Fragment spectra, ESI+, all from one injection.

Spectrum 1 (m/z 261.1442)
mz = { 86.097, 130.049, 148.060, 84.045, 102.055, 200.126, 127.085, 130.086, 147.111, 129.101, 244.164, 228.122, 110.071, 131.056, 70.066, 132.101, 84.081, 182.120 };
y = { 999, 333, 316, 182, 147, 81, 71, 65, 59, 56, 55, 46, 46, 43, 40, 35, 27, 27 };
label = ["C5H12N+ (C6H9NO5 lost)", "C5H8NO3+ (C6H13NO2 lost)", "C5H10NO4+ (C6H11NO lost)", "", "C4H8NO2+ (C7H13NO3 lost)", "", "", "C6H12NO2+ (C5H9NO3 lost)", "", "C6H13N2O+ (C5H8O4 lost)", "", "", "", "", "C4H8N+ (C7H13NO5 lost)", "", "", ""]
Annotation?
Likely Leu-Glu, CC(C)CC(N)C(=O)NC(CCC(=O)O)C(=O)O or a close isomer (C11H20N2O5, [M+H]+). Class: Carboxylic acids and derivatives. Retention time: 0.4 min.
Possible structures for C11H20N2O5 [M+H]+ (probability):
- 0.84 Leu-Glu, CC(C)CC(N)C(=O)NC(CCC(=O)O)C(=O)O
- 0.16 none of these

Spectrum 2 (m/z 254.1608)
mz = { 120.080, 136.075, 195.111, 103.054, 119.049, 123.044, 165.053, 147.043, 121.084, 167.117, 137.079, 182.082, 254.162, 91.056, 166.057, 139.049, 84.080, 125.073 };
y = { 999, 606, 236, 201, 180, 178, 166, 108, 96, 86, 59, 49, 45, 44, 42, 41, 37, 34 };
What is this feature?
Small ions: 120.080 C8H10N+. Commonly read as 120.080 (phenylalanine immonium), though other structures fit. Retention time: 0.4 min.

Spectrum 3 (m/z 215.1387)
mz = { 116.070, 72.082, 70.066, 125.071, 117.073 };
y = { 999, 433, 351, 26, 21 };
label = ["C5H10NO2+ (C5H9NO lost)", "C4H10N+ (C6H9NO3 lost)", "", "", ""]
Identity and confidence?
Likely formula C10H18N2O3 ([M+H]+, ion C10H19N2O3+). Class: Carboxylic acids and derivatives. A better scan would help confirm this. Retention time: 0.4 min.
Possible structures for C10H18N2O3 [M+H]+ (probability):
- 0.36 H-Pro-Val-OH, CC(C)C(NC(=O)C1CCCN1)C(=O)O
- 0.64 none of these

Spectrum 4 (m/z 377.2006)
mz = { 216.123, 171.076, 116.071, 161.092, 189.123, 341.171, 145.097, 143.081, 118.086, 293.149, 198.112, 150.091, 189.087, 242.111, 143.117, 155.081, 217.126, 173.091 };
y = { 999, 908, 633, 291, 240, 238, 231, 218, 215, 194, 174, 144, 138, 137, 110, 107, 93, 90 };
label = ["C10H18NO4+ (C5H11N3O3 lost)", "C7H11N2O3+", "C5H10NO2+", "C6H13N2O3+", "C8H17N2O3+ (C7H12N2O4 lost)", "", "C6H13N2O2+", "C6H11N2O2+", "C5H12NO2+", "", "C10H16NO3+ (C5H13N3O4 lost)", "C9H12NO+", "C7H13N2O4+ (C8H16N2O3 lost)", "", "C7H15N2O+", "C7H11N2O2+", "", ""]
Identity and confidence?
Tentative composition C15H29N4O7+. Retention time: 0.5 min.
Possible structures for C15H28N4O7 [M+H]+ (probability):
- 0.15 CC(NC(=O)C(NC(=O)C(N)CO)C(C)O)C(=O)NC(C(=O)O)C(C)C (in silico)
- 0.85 none of these

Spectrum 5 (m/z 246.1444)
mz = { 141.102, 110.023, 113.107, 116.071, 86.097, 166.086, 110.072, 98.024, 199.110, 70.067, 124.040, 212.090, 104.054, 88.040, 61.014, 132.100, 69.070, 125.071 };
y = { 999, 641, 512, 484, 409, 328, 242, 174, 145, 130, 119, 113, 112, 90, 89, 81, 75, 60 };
label = ["C7H13N2O+ (C3H7NO3 lost)", "C5H4NO2+ (C5H16N2O2 lost)", "C6H13N2+ (C4H7NO4 lost)", "C5H10NO2+ (C5H10N2O2 lost)", "", "C9H12NO2+ (CH8N2O2 lost)", "", "C4H4NO2+ (C6H16N2O2 lost)", "", "", "C6H6NO2+ (C4H14N2O2 lost)", "", "", "C3H6NO2+ (C7H14N2O2 lost)", "", "", "C5H9+ (C5H11N3O4 lost)", "C6H9N2O+ (C4H11NO3 lost)"]
What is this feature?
Tentatively Asn-Leu, CC(C)CC(NC(=O)C(N)CC(N)=O)C(=O)O or a related isomer (C10H19N3O4, [M+H]+). Class: Carboxylic acids and derivatives. Retention time: 0.6 min.
Possible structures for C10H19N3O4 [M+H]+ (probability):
- 0.55 Asn-Leu, CC(C)CC(NC(=O)C(N)CC(N)=O)C(=O)O
- 0.45 none of these

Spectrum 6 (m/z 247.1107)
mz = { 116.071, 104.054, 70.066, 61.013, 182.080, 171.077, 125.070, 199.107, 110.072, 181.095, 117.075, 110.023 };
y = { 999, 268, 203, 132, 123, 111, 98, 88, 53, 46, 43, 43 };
label = ["C5H10NO2+ (C5H9NOS lost)", "C4H10NS+ (C6H9NO3 lost)", "C4H8N+ (C6H11NO3S lost)", "", "C9H12NO3+ (CH7NS lost)", "", "C6H9N2O+ (C4H10O2S lost)", "C9H15N2O3+ (CH4S lost)", "", "", "", "C5H4NO2+ (C5H15NOS lost)"]
What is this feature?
Likely Methionylproline, CSCCC(N)C(=O)N1CCCC1C(=O)O or a close isomer (C10H18N2O3S, [M+H]+). Class: Carboxylic acids and derivatives. A better scan would help confirm this. Retention time: 0.7 min.
Possible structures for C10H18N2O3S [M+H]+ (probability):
- 0.72 Methionylproline, CSCCC(N)C(=O)N1CCCC1C(=O)O
- 0.28 none of these

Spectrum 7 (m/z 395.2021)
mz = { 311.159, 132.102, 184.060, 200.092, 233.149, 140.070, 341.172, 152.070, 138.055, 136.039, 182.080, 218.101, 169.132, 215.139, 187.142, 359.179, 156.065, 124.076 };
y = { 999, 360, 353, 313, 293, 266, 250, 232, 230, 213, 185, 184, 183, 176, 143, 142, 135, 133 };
label = ["C15H23N2O5+ (CH8O4 lost)", "C6H14NO2+", "C8H10NO4+", "C9H14NO4+ (C7H17NO5 lost)", "C10H21N2O4+ (C6H10O5 lost)", "C7H10NO2+", "", "C8H10NO2+", "C7H8NO2+", "C7H6NO2+", "C9H12NO3+", "C9H16NO5+ (C7H15NO4 lost)", "", "C10H19N2O3+ (C6H12O6 lost)", "", "C16H27N2O7+ (2 H2O lost)", "C7H10NO3+", ""]
What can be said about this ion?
Likely formula C16H30N2O9 ([M+H]+, ion C16H31N2O9+). Retention time: 0.7 min.
Possible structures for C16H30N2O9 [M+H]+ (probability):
- 0.10 CC(C)CC(NC(=O)C(NCC(=O)C(O)C(O)C(O)CO)C(C)O)C(=O)O (in silico)
- 0.90 none of these

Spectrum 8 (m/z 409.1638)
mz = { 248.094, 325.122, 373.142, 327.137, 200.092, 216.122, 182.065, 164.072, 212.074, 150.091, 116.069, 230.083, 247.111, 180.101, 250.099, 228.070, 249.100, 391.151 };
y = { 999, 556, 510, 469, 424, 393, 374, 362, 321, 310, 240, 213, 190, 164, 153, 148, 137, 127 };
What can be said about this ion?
Precursor loses 2 H2O to 373.142, C6H10O5 to 247.111. Small ions: 150.091 C9H12NO+. Retention time: 0.7 min.

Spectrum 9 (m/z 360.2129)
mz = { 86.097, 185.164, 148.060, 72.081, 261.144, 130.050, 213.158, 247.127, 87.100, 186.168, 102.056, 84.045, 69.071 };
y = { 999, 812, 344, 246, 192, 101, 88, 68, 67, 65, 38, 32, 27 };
label = ["C5H12N+", "C10H21N2O+ (C6H9NO5 lost)", "C5H10NO4+", "C4H10N+", "C11H21N2O5+ (C5H9NO lost)", "C5H8NO3+", "C11H21N2O2+ (C5H9NO4 lost)", "C10H19N2O5+ (C6H11NO lost)", "", "", "", "", ""]
Which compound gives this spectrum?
Tentatively Ile-Val-Glu, CCC(C)C(N)C(=O)NC(C(=O)NC(CCC(=O)O)C(=O)O)C(C)C or a related isomer (C16H29N3O6, [M+H]+). Class: Polypeptides. Retention time: 0.7 min.
Possible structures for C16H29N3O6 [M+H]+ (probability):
- 0.18 Leu-Val-Glu, CC(C)CC(N)C(=O)NC(C(=O)NC(CCC(=O)O)C(=O)O)C(C)C
- 0.09 Ile-Val-Glu, CCC(C)C(N)C(=O)NC(C(=O)NC(CCC(=O)O)C(=O)O)C(C)C
- 0.04 Val-Leu-Glu, CC(C)CC(NC(=O)C(N)C(C)C)C(=O)NC(CCC(=O)O)C(=O)O
- 0.69 none of these

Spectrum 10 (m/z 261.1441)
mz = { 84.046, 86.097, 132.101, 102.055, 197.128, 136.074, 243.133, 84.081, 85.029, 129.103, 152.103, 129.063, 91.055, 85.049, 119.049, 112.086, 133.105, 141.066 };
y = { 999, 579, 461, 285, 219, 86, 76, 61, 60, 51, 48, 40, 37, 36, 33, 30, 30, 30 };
label = ["", "C5H12N+ (C6H9NO5 lost)", "C6H14NO2+ (C5H7NO3 lost)", "C4H8NO2+ (C7H13NO3 lost)", "C10H17N2O2+ (CH2O2 + H2O lost)", "", "C11H19N2O4+ (H2O lost)", "C5H10N+ (C6H11NO5 lost)", "", "", "", "", "", "", "", "", "", ""]
What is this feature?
Likely formula C11H20N2O5 ([M+H]+, ion C11H21N2O5+). Class: Carboxylic acids and derivatives. Retention time: 0.8 min.
Possible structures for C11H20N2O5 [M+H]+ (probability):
- 0.50 Glu-Leu, CC(C)CC(NC(=O)C(N)CCC(=O)O)C(=O)O
- 0.04 glutamylisoleucine, CCC(C)C(NC(=O)C(N)CCC(=O)O)C(=O)O
- 0.46 none of these

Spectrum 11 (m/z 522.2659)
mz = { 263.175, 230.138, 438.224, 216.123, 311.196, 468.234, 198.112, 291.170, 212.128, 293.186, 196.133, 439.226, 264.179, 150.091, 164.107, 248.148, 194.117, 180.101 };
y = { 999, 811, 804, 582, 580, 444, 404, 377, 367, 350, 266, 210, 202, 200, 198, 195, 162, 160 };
label = ["C15H23N2O2+", "C11H20NO4+", "C21H32N3O7+ (CH8O4 lost)", "C10H18NO4+", "C16H27N2O4+", "C22H34N3O8+ (3 H2O lost)", "C10H16NO3+", "", "C11H18NO3+", "C16H25N2O3+", "C11H18NO2+", "", "", "C9H12NO+", "C10H14NO+", "C11H22NO5+", "C11H16NO2+", "C10H14NO2+"]
Which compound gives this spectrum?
Likely formula C22H39N3O11 ([M+H]+, ion C22H40N3O11+). A better scan would help confirm this. Retention time: 0.8 min.
Possible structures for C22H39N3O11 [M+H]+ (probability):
- 0.10 CCC(C)C(NC(=O)C(NCC(=O)C(O)C(O)C(O)CO)C(C)C)C(=O)NC(CCC(=O)O)C(=O)O (in silico)
- 0.06 CC(C)CC(NC(=O)C(NCC(=O)C(O)C(O)C(O)CO)C(C)C)C(=O)NC(CCC(=O)O)C(=O)O (in silico)
- 0.84 none of these

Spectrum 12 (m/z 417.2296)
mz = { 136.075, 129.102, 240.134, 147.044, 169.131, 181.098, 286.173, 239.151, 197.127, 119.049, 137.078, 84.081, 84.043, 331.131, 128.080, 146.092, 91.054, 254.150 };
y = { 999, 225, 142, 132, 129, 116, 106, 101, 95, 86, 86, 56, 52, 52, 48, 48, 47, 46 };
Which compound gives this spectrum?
Small ions: 136.075 C8H10NO+, 129.102 C6H13N2O+, 84.081 C5H10N+. Commonly read as 136.075 (tyrosine immonium), though other structures fit. Retention time: 0.8 min.

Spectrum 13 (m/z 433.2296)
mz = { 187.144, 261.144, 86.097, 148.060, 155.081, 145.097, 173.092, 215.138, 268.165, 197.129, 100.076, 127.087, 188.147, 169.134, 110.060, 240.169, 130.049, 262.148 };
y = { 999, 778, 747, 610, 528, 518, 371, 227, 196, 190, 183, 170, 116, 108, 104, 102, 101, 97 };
label = ["C9H19N2O2+", "C11H21N2O5+ (C7H12N2O3 lost)", "C5H12N+", "C5H10NO4+", "C7H11N2O2+", "C6H13N2O2+", "C7H13N2O3+", "C10H19N2O3+", "C13H22N3O3+ (C5H11NO5 lost)", "C10H17N2O2+", "C5H10NO+", "C6H11N2O+", "", "C9H17N2O+", "C6H8NO+", "", "C5H8NO3+", ""]
Which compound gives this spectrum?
Likely formula C18H32N4O8 ([M+H]+, ion C18H33N4O8+). Class: Polypeptides. Retention time: 0.9 min.
Possible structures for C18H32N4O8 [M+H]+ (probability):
- 0.14 CC(C)CC(NC(=O)C(NC(=O)C(C)N)C(C)O)C(=O)NC(CCC(=O)O)C(=O)O (in silico)
- 0.86 none of these

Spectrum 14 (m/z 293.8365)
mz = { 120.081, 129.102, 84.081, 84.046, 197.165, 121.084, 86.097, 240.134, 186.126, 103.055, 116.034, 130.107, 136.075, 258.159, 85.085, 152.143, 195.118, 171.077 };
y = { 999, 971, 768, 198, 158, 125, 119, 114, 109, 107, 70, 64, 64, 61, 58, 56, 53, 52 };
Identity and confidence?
Small ions: 84.081 C5H10N+. Commonly read as 84.081 (lysine or pipecolate immonium), though other structures fit. Retention time: 1.2 min.

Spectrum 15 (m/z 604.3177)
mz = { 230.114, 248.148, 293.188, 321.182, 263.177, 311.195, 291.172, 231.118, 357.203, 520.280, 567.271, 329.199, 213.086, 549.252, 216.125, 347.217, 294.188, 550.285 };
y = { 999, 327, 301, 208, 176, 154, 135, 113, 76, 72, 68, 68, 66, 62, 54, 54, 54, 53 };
label = ["C9H16N3O4+", "C11H22NO5+", "C19H23N3+•", "C17H25N2O4+", "", "C16H27N2O4+", "C19H21N3+•", "", "C17H29N2O6+", "", "", "C23H25N2+", "C9H13N2O4+", "", "C11H14N5+", "C16H31N2O6+", "", "C26H40N5O8+ (3 H2O lost)"]
What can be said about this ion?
Likely formula C26H45N5O11 ([M+H]+, ion C26H46N5O11+). Retention time: 1.2 min.

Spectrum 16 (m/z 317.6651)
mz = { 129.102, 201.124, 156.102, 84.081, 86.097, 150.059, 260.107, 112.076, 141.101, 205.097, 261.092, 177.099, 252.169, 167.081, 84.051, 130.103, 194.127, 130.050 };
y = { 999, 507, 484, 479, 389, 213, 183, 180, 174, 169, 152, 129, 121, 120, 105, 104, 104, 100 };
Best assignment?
Small ions: 112.076 C6H10NO+. Retention time: 1.4 min.

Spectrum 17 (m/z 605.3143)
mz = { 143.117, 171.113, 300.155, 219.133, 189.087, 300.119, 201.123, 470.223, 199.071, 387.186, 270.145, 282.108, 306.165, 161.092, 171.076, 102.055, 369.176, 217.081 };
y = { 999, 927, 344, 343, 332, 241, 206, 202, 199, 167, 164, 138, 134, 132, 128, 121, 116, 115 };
label = ["C7H15N2O+", "C8H15N2O2+", "C13H22N3O5+", "C9H19N2O4+", "C7H13N2O4+", "C12H18N3O6+", "C9H17N2O3+", "C20H32N5O8+ (C5H13NO3 lost)", "C8H11N2O4+", "", "", "C12H16N3O5+", "C12H24N3O6+", "C6H13N2O3+", "C7H11N2O3+", "C4H8NO2+", "", "C8H13N2O5+"]
Which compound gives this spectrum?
Likely formula C25H44N6O11 ([M+H]+, ion C25H45N6O11+). Retention time: 1.6 min.

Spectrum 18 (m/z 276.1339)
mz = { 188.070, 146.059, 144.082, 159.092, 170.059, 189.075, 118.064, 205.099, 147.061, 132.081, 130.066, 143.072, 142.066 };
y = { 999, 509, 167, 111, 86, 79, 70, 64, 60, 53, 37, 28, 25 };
label = ["C11H10NO2+ (C3H8N2O lost)", "C9H8NO+ (C5H10N2O2 lost)", "", "C10H11N2+ (C4H7NO3 lost)", "C11H8NO+ (C3H10N2O2 lost)", "", "C8H8N+ (C6H10N2O3 lost)", "", "", "C9H10N+ (C5H8N2O3 lost)", "", "", ""]
Best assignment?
Likely Alanyl-tryptophan, CC(N)C(=O)NC(Cc1c[nH]c2ccccc12)C(=O)O or a close isomer (C14H17N3O3, [M+H]+). Class: Carboxylic acids and derivatives. Retention time: 1.7 min.
Possible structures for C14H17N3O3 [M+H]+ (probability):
- 0.71 Alanyl-tryptophan, CC(N)C(=O)NC(Cc1c[nH]c2ccccc12)C(=O)O
- 0.29 none of these

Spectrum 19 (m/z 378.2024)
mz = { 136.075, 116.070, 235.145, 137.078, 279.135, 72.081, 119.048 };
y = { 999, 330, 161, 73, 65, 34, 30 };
label = ["C8H10NO+", "C5H10NO2+", "C13H19N2O2+ (C6H9NO3 lost)", "", "", "", ""]
Which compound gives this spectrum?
Likely Tyr-Val-Pro, CC(C)C(NC(=O)C(N)Cc1ccc(O)cc1)C(=O)N1CCCC1C(=O)O or a close isomer (C19H27N3O5, [M+H]+). Class: Carboxylic acids and derivatives. Retention time: 1.8 min.
Possible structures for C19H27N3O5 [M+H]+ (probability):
- 0.79 Tyr-Val-Pro, CC(C)C(NC(=O)C(N)Cc1ccc(O)cc1)C(=O)N1CCCC1C(=O)O
- 0.21 none of these

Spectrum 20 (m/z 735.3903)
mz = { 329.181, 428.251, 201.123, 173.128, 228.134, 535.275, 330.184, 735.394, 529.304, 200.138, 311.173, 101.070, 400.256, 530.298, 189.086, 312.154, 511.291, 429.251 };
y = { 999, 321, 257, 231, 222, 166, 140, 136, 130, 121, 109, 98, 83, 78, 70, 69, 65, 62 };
label = ["", "", "C9H17N2O3+", "C8H17N2O2+", "C10H18N3O3+", "", "", "C30H55N8O13+ (precursor)", "C21H45N4O11+", "C9H18N3O2+", "C15H19N8+", "C4H9N2O+", "", "C27H40N5O6+", "C7H13N2O4+", "C14H22N3O5+", "", ""]
What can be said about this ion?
Tentative composition C30H55N8O13+. Retention time: 1.9 min.

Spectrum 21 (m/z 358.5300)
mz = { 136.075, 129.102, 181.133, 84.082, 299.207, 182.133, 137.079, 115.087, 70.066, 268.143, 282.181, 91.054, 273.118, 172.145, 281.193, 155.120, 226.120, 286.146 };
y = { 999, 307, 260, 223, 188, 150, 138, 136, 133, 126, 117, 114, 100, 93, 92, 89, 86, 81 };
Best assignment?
Small ions: 129.102 C6H13N2O+, 91.054 C7H7+. Retention time: 2.1 min.

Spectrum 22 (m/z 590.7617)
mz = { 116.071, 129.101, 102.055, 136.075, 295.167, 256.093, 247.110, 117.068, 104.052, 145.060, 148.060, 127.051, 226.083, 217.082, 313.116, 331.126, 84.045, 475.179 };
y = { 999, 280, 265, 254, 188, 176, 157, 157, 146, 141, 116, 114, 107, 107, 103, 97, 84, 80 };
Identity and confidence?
Small ions: 145.060 C5H9N2O3+, 116.071 C5H10NO2+, 102.055 C4H8NO2+. Retention time: 2.2 min.

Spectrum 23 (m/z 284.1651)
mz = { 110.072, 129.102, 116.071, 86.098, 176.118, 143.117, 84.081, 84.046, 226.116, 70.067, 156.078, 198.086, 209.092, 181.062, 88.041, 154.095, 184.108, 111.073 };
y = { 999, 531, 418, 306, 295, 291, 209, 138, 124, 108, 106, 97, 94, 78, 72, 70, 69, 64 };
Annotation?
Small ions: 84.081 C5H10N+. Commonly read as 84.081 (lysine or pipecolate immonium), though other structures fit. Retention time: 2.3 min.

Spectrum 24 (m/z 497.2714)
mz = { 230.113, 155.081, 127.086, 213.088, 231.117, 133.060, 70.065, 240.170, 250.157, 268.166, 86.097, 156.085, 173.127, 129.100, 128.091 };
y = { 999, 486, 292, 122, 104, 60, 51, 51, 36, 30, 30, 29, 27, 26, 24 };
label = ["C9H16N3O4+", "C7H11N2O2+", "C6H11N2O+", "", "", "C4H9N2O3+", "C4H8N+", "C12H22N3O2+", "", "", "", "", "", "", ""]
Annotation?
Tentatively CCC(C)C(NC(=O)C1CCCN1C(=O)CN)C(=O)N1CCCC1C(=O)NC(CC(N)=O)C(=O)O or a related isomer (C22H36N6O7, [M+H]+). Class: Polypeptides. Retention time: 2.4 min.
Possible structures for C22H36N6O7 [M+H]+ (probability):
- 0.30 CCC(C)C(NC(=O)C1CCCN1C(=O)CN)C(=O)N1CCCC1C(=O)NC(CC(N)=O)C(=O)O
- 0.10 CC(C)CC(NC(=O)C1CCCN1C(=O)CN)C(=O)N1CCCC1C(=O)NC(CC(N)=O)C(=O)O (in silico)
- 0.60 none of these

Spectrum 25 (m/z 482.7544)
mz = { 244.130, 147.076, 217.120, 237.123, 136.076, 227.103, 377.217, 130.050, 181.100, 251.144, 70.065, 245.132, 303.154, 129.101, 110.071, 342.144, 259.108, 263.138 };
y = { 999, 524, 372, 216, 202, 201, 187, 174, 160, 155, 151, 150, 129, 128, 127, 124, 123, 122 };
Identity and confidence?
Small ions: 136.076 C8H10NO+, 130.050 C5H8NO3+, 70.065 C4H8N+. Commonly read as 136.076 (tyrosine immonium), 70.065 (proline immonium), though other structures fit. Retention time: 2.5 min.

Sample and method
Source: Mus musculus
MS platform: impact
Run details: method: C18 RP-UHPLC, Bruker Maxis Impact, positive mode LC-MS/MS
